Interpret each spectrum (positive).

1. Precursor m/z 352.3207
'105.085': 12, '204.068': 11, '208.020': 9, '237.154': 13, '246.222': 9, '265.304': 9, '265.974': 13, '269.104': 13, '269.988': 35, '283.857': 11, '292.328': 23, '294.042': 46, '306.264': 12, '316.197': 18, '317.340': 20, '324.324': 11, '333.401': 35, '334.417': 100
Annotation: Ion formula probably C20H43NNaO2+. Another ion of the same compound would help confirm this. Much of the strong signal is not assigned to this ion. RT 33.7 min.

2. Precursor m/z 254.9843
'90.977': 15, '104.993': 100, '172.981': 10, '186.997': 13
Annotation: Reads as salt cluster ion (C5H7O6Na4+). (p = 0.97). RT 33.7 min.

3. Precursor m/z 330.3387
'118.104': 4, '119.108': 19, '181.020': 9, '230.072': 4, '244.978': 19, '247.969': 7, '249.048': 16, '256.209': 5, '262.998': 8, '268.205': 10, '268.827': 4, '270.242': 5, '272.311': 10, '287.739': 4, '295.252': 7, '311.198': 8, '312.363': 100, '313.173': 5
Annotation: Ion formula probably C20H44NO2+. Much of the strong signal is not assigned to this ion. RT 33.6 min.

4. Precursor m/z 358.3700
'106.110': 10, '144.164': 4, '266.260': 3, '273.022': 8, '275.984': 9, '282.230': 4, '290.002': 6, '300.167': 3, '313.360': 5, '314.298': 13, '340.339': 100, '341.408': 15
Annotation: Ion formula probably C22H48NO2+. RT 33.6 min.

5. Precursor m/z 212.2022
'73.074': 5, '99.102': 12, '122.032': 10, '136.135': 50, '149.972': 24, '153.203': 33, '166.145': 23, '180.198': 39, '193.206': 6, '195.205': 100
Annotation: Ion formula C13H26NO+; adduct and structure open. A better scan would help confirm this. Much of the strong signal is not assigned to this ion. RT 33.9 min.

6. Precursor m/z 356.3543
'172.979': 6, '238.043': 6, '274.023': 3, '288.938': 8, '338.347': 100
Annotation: Ion formula probably C22H46NO2+. RT 33.6 min.

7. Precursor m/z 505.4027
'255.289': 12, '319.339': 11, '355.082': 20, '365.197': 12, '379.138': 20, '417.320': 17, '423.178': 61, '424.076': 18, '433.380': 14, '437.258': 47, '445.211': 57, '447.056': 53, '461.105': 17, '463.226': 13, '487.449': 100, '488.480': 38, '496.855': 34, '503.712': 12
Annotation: Ion formula probably C30H53N2O4+. A better scan would help confirm this. Much of the strong signal is not assigned to this ion. RT 33.7 min.

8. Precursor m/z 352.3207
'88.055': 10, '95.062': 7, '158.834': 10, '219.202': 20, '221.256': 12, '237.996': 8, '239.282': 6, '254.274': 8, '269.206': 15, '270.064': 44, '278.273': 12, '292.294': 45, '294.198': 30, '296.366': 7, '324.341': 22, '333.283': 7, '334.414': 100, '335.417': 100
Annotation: Ion formula probably C20H43NNaO2+. Another ion of the same compound would help confirm this. Much of the strong signal is not assigned to this ion. RT 33.5 min.

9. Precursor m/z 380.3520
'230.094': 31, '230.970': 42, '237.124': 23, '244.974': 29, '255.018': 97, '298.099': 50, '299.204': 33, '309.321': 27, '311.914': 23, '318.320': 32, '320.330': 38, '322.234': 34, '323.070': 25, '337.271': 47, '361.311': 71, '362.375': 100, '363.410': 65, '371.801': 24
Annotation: Ion formula C22H47NNaO2+; adduct and structure open. Another ion of the same compound would help confirm this. Much of the strong signal is not assigned to this ion. RT 33.5 min.

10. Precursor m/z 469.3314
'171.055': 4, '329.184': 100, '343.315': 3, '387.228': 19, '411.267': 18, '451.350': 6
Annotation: Ion formula probably C28H46NaO4+. A better scan would help confirm this. Much of the strong signal is not assigned to this ion. RT 33.8 min.

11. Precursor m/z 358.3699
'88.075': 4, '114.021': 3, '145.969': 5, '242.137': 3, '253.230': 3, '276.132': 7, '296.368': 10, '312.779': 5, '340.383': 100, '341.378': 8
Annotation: Ion formula probably C22H48NO2+. RT 33.9 min.

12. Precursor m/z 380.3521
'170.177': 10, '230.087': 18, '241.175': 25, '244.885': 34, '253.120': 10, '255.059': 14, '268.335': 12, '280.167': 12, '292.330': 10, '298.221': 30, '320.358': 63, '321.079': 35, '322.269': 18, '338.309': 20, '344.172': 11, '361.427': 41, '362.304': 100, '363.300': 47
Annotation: Ion formula C22H47NNaO2+; adduct and structure open. Another ion of the same compound would help confirm this. RT 33.9 min.

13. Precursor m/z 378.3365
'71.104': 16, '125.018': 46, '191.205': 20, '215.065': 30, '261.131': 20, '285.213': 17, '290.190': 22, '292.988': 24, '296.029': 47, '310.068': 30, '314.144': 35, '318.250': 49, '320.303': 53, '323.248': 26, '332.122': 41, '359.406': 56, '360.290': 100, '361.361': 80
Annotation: Ion formula probably C22H45NNaO2+. Another ion of the same compound would help confirm this. Much of the strong signal is not assigned to this ion. RT 33.6 min.

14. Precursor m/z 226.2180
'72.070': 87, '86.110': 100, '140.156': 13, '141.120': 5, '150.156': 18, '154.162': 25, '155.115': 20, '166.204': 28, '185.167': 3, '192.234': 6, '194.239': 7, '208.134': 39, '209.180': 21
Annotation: Ion formula probably C14H28NO+. A better scan would help confirm this. Much of the strong signal is not assigned to this ion. RT 33.8 min.

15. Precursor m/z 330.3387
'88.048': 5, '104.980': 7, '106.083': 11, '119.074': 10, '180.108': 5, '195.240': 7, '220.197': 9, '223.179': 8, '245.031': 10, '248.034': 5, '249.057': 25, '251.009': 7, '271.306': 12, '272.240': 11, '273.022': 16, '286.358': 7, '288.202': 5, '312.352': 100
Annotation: Ion formula C20H44NO2+; adduct and structure open. A better scan would help confirm this. Much of the strong signal is not assigned to this ion. RT 33.7 min.

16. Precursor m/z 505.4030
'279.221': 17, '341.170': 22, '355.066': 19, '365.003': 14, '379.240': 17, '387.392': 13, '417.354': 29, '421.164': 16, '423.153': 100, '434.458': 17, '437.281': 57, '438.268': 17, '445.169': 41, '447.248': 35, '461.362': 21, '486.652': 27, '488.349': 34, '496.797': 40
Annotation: Ion formula probably C30H53N2O4+. A better scan would help confirm this. Much of the strong signal is not assigned to this ion. RT 33.8 min.

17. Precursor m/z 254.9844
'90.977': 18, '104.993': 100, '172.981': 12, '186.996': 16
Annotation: Reads as salt cluster ion (C5H7O6Na4+). (p = 0.97). RT 33.9 min.

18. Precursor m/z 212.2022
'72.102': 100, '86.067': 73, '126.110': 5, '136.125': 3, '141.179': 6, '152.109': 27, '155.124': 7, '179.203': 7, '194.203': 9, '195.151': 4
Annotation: Ion formula probably C13H26NO+. A better scan would help confirm this. Much of the strong signal is not assigned to this ion. RT 33.8 min.

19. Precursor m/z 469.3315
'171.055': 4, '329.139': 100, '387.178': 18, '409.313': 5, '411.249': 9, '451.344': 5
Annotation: Ion formula probably C28H46NaO4+. A better scan would help confirm this. Much of the strong signal is not assigned to this ion. RT 33.6 min.

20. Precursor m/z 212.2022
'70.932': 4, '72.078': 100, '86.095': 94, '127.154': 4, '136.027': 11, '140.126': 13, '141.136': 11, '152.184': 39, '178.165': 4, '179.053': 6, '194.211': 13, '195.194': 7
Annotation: Ion formula probably C13H26NO+. A better scan would help confirm this. Much of the strong signal is not assigned to this ion. RT 33.6 min.

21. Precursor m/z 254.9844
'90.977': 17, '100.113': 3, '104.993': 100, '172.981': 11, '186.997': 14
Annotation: Reads as salt cluster ion (C5H7O6Na4+). (p = 0.97). RT 33.5 min.

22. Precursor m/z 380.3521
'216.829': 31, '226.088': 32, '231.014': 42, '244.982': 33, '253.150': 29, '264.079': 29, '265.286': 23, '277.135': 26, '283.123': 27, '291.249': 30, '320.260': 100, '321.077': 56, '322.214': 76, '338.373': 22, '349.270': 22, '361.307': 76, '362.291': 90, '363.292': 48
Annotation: Ion formula probably C22H47NNaO2+. Another ion of the same compound would help confirm this. RT 33.7 min.

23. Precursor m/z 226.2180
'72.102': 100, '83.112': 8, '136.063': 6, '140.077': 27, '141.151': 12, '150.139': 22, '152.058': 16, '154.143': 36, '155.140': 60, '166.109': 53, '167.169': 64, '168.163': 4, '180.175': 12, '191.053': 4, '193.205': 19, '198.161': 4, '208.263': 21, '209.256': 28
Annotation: Ion formula probably C14H28NO+. A better scan would help confirm this. Much of the strong signal is not assigned to this ion. RT 33.6 min.

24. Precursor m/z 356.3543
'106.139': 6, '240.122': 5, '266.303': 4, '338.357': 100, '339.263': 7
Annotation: Ion formula C22H46NO2+; adduct and structure open. Much of the strong signal is not assigned to this ion. RT 33.8 min.

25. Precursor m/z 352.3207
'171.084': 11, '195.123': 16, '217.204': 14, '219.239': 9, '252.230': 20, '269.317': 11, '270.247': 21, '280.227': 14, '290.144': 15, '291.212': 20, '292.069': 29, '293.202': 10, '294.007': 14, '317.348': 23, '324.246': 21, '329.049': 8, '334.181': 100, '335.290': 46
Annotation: Ion formula probably C20H43NNaO2+. Another ion of the same compound would help confirm this. Much of the strong signal is not assigned to this ion. RT 33.8 min.

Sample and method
Sample origin: Homo sapiens
Instrument: LTQ Orbitrap Velos
Study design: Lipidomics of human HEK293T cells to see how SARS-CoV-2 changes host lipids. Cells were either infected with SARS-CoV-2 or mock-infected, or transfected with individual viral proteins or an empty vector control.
This injection: material: cells; time: 48 h; strain: HEK293T; treatment: viral protein NSP4 plasmid
Study: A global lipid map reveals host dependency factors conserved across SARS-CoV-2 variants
